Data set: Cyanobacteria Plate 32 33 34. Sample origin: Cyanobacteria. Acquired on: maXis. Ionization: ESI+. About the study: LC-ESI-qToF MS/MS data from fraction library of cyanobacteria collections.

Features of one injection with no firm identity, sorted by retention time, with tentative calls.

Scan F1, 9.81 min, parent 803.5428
119.086:77[C9H11+] 154.065:80 166.070:273 168.047:117 169.055:72 181.091:88 220.111:78 224.108:170 250.126:112 251.132:94 260.108:80 278.120:75 280.134:86 296.132:90 300.103:77 301.148:114 372.209:72 376.230:69 390.209:156 391.210:80 392.218:104 410.239:95 413.267:999 414.208:273 414.272:367 415.276:112 416.230:123[C26H33NaO3+•] 801.428:81
Tentative composition C48H76NaO8+. Estimated probability 0.87.

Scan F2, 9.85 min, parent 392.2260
97.012:138 107.049:140[C7H7O+] 124.021:115[C6H6NS+] 138.038:147 140.052:265 141.060:136 147.082:123 149.024:455[C8H5O3+] 152.053:206 153.060:220 161.096:100[C11H13O+] 164.053:101[C9H10NS+] 166.069:743 167.072:116 178.068:262 180.085:201 224.110:124 250.125:158[C14H20NOS+] 276.142:115[C16H22NOS+] 278.120:110[C15H20NO2S+] 280.138:149[C15H22NO2S+] 342.188:175[C21H28NOS+] 358.223:192 360.197:148[C21H30NO2S+] 374.215:300[C22H32NO2S+] 376.230:473 390.209:320 392.225:999[C22H34NO3S+ precursor]
Tentative composition C22H34NO3S+. Estimated probability 0.77.

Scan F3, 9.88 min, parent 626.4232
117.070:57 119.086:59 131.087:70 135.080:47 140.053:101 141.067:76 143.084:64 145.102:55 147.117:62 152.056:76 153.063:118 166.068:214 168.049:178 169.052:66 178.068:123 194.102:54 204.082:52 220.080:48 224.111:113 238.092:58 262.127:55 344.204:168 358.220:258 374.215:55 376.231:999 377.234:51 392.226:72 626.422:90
Small ions: 147.117 C11H15+, 145.102 C11H13+, 119.086 C9H11+, 117.070 C9H9+.

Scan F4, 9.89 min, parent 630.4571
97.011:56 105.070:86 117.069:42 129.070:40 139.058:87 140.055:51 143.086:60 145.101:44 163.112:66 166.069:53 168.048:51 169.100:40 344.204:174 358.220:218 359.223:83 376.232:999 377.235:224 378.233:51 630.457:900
Small ions: 163.112 C11H15O+, 143.086 C11H11+, 105.070 C8H9+.

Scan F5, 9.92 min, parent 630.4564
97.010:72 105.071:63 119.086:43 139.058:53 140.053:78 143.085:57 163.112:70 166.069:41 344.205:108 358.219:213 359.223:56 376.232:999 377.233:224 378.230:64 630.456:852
Small ions: 143.085 C11H11+, 105.071 C8H9+.

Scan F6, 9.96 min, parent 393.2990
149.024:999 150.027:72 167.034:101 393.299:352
Ion C22H42NaO4+, likely [M+Na]+ of C22H42O4; structure open.

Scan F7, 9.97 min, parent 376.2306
97.009:67[C5H5S+] 99.029:41 107.074:46 119.085:79[C9H11+] 129.074:50[C7H13S+] 138.036:48 140.054:82 149.020:41 151.053:64[C12H7+] 152.052:42 153.058:44 163.111:55[C11H15O+] 166.068:119 178.068:62 179.078:39 216.086:53 232.121:60 290.154:42 324.183:61 325.186:44 342.188:61[C21H28NOS+] 343.191:39 344.204:58[C21H30NOS+] 345.213:49[C21H31NOS+•] 358.220:408[C22H32NOS+] 359.224:124 374.215:456 376.231:999[C22H34NO2S+ precursor]
Tentative composition C22H34NO2S+. Estimated probability 0.72.

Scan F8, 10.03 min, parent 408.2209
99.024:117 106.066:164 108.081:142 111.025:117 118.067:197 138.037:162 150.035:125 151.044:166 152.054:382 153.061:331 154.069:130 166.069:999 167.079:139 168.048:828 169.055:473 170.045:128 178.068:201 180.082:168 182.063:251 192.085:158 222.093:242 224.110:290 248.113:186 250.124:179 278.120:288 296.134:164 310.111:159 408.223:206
Small ions: 108.081 C7H10N+.
